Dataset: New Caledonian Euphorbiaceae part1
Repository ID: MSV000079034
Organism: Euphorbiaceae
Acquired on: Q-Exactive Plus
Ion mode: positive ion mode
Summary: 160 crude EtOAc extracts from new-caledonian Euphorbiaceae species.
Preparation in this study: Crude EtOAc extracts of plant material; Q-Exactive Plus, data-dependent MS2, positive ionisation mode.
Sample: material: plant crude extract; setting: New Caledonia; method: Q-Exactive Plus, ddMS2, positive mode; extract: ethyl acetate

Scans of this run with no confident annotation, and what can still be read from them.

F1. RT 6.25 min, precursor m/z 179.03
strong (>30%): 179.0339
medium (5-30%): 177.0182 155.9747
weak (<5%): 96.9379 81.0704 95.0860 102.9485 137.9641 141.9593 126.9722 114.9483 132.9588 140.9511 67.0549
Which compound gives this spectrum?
Reads as inorganic or metal-containing ion. Confidence 0.80.

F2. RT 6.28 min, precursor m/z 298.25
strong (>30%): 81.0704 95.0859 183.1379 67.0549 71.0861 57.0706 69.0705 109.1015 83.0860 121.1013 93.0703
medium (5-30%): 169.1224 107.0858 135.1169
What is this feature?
Low-mass fragments fit 135.1169 C10H15+, 109.1015 C8H13+, 107.0858 C8H11+, 95.0859 C7H11+, 93.0703 C7H9+, 83.0860 C6H11+, 81.0704 C6H9+, 71.0861 C5H11+, 69.0705 C5H9+, 67.0549 C5H7+, 57.0706 C4H9+.

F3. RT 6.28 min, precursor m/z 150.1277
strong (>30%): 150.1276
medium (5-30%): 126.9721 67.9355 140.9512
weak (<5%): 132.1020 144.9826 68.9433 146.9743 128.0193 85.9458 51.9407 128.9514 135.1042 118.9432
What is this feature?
No confident match or formula.

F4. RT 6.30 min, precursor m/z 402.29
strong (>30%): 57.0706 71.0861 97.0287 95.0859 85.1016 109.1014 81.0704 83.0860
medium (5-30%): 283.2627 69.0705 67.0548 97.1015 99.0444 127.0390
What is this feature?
Low-mass fragments fit 109.1014 C8H13+, 99.0444 C5H7O2+, 97.1015 C7H13+, 97.0287 C5H5O2+, 95.0859 C7H11+, 85.1016 C6H13+, 83.0860 C6H11+, 81.0704 C6H9+, 71.0861 C5H11+, 69.0705 C5H9+, 67.0548 C5H7+, 57.0706 C4H9+.

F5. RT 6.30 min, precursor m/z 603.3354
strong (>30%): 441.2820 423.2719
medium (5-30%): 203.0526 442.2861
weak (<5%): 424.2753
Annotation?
Not annotated.

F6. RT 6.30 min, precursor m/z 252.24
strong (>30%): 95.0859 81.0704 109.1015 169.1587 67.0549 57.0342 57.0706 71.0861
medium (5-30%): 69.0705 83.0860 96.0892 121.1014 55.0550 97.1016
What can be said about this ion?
C17H31O+; most likely C17H30O as [M+H]+. No structure assigned. What was isolated is the M+1 isotope of that ion. Confidence 0.76.

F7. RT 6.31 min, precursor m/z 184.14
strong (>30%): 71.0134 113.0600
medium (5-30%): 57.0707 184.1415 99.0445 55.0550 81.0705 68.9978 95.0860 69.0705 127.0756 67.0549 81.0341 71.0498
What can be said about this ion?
Unknown.

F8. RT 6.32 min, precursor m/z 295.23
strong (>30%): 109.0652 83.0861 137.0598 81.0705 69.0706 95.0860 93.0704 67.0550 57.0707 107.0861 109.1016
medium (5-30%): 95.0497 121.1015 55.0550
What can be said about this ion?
Low-mass fragments fit 95.0860 C7H11+, 95.0497 C6H7O+, 93.0704 C7H9+, 83.0861 C6H11+, 81.0705 C6H9+, 69.0706 C5H9+, 67.0550 C5H7+, 57.0707 C4H9+, 55.0550 C4H7+.

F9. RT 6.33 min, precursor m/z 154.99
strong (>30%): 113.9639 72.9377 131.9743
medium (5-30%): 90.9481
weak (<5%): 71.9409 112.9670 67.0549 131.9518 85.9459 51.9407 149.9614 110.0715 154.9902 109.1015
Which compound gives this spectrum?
Reads as inorganic or metal-containing ion. Confidence 0.80.

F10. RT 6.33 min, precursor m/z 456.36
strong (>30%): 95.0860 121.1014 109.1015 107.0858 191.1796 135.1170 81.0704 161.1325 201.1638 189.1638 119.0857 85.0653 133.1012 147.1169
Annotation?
Low-mass fragments fit 161.1325 C12H17+, 147.1169 C11H15+, 135.1170 C10H15+, 133.1012 C10H13+, 119.0857 C9H11+, 109.1015 C8H13+, 107.0858 C8H11+, 95.0860 C7H11+, 85.0653 C5H9O+, 81.0704 C6H9+.

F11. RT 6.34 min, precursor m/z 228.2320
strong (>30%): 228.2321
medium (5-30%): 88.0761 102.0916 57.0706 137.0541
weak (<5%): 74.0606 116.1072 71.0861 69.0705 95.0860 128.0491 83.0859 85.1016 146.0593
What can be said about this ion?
Low-mass fragments fit 116.1072 C6H14NO+, 102.0916 C5H12NO+, 88.0761 C4H10NO+, 85.1016 C6H13+, 83.0859 C6H11+, 74.0606 C3H8NO+, 71.0861 C5H11+, 69.0705 C5H9+, 57.0706 C4H9+.

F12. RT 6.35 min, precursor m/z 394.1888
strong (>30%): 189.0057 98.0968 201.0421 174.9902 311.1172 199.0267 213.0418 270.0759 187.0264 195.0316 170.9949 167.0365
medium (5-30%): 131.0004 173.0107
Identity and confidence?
Reads as metal adduct ion. Confidence 0.60.

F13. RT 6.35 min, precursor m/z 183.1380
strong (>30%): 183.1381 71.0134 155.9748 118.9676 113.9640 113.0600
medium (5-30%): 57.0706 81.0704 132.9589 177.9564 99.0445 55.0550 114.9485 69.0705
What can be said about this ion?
Low-mass fragments fit 113.0600 C6H9O2+, 99.0445 C5H7O2+, 81.0704 C6H9+, 71.0134 C3H3O2+, 69.0705 C5H9+, 57.0706 C4H9+, 55.0550 C4H7+.

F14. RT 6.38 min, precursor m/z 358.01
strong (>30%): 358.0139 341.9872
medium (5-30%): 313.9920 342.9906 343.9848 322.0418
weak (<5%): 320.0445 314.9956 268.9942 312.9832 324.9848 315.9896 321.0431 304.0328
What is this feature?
Reads as inorganic or metal-containing ion. This scan alone may not settle the call. Confidence 0.78.

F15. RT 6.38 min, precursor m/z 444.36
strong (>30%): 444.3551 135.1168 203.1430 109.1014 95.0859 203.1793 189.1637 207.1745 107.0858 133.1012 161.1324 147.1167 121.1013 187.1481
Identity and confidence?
Low-mass fragments fit 161.1324 C12H17+, 147.1167 C11H15+, 135.1168 C10H15+, 133.1012 C10H13+, 109.1014 C8H13+, 107.0858 C8H11+, 95.0859 C7H11+.

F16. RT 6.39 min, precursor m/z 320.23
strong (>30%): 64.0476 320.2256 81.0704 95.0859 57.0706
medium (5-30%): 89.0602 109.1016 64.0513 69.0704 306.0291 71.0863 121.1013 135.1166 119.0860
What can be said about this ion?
Ion formula probably C20H31O3+. What was isolated is the M+1 isotope of that ion. Confidence 0.65.

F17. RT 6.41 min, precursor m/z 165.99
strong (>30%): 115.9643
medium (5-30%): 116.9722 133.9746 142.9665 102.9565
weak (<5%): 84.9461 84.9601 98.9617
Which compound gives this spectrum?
Reads as inorganic or metal-containing ion. Confidence 0.80.

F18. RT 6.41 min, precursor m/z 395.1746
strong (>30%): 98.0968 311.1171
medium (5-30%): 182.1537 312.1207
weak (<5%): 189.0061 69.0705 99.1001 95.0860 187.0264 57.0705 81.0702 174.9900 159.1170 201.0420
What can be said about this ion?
Low-mass fragments fit 98.0968 C6H12N+.

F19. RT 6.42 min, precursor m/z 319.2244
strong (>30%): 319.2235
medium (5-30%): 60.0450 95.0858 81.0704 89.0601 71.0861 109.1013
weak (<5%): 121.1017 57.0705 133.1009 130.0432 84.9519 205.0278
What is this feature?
Low-mass fragments fit 109.1013 C8H13+, 95.0858 C7H11+, 89.0601 C4H9O2+, 81.0704 C6H9+, 71.0861 C5H11+, 60.0450 C2H6NO+, 57.0705 C4H9+. Often a marker: 89.0601 (polyethylene glycol unit); isomers are possible.

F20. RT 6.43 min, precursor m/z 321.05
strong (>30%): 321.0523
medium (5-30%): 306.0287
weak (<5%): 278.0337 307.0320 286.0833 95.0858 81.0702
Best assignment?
Low-mass fragments fit 95.0858 C7H11+, 81.0702 C6H9+.

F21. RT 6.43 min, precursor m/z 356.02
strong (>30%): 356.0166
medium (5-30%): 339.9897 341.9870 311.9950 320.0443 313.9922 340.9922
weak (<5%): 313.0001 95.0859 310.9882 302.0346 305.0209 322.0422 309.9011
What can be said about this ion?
Low-mass fragments fit 95.0859 C7H11+.

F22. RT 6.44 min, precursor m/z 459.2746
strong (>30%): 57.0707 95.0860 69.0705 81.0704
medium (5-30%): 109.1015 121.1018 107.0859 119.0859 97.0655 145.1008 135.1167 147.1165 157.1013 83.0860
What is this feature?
Low-mass fragments fit 157.1013 C12H13+, 147.1165 C11H15+, 145.1008 C11H13+, 135.1167 C10H15+, 119.0859 C9H11+, 109.1015 C8H13+, 107.0859 C8H11+, 97.0655 C6H9O+, 95.0860 C7H11+, 83.0860 C6H11+, 81.0704 C6H9+, 69.0705 C5H9+, 57.0707 C4H9+.

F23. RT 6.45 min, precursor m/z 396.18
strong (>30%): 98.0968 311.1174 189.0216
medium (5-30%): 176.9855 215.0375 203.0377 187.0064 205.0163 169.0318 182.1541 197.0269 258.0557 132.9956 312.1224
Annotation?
Ion formula probably C18H27N4O4S+. What was isolated is the M+1 isotope of that ion. Confidence 0.53.

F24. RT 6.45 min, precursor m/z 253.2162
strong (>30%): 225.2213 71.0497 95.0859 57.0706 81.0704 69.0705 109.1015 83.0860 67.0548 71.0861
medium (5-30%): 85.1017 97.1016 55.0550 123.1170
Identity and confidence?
Low-mass fragments fit 123.1170 C9H15+, 109.1015 C8H13+, 97.1016 C7H13+, 95.0859 C7H11+, 85.1017 C6H13+, 83.0860 C6H11+, 81.0704 C6H9+, 71.0861 C5H11+, 71.0497 C4H7O+, 69.0705 C5H9+, 67.0548 C5H7+, 57.0706 C4H9+, 55.0550 C4H7+. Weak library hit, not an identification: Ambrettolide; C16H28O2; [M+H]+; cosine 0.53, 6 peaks.

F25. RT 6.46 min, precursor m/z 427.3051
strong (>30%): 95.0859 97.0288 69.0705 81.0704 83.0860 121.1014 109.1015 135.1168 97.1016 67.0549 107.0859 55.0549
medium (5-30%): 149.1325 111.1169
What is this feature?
Low-mass fragments fit 149.1325 C11H17+, 135.1168 C10H15+, 111.1169 C8H15+, 109.1015 C8H13+, 107.0859 C8H11+, 97.1016 C7H13+, 97.0288 C5H5O2+, 95.0859 C7H11+, 83.0860 C6H11+, 81.0704 C6H9+, 69.0705 C5H9+, 67.0549 C5H7+, 55.0549 C4H7+.

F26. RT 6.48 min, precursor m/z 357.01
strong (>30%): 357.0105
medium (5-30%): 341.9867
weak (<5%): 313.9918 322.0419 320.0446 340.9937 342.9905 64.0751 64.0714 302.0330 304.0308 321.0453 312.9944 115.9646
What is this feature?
Ion formula probably C16H13Cl2O5+. What was isolated is the M+2 isotope of that ion.

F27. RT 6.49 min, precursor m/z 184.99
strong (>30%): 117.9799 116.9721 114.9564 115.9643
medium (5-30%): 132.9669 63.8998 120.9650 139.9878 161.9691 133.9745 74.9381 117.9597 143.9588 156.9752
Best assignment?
Reads as inorganic or metal-containing ion. Confidence 0.80.

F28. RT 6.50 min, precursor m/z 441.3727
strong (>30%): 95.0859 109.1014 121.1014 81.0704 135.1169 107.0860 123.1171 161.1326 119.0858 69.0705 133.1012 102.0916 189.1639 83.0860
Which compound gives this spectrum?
Low-mass fragments fit 161.1326 C12H17+, 135.1169 C10H15+, 133.1012 C10H13+, 123.1171 C9H15+, 119.0858 C9H11+, 109.1014 C8H13+, 107.0860 C8H11+, 102.0916 C5H12NO+, 95.0859 C7H11+, 83.0860 C6H11+, 81.0704 C6H9+, 69.0705 C5H9+.

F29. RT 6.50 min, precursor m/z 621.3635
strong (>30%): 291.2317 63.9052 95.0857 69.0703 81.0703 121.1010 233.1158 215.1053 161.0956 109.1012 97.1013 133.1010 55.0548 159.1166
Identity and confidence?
Low-mass fragments fit 159.1166 C12H15+, 133.1010 C10H13+, 109.1012 C8H13+, 97.1013 C7H13+, 95.0857 C7H11+, 81.0703 C6H9+, 69.0703 C5H9+, 55.0548 C4H7+.
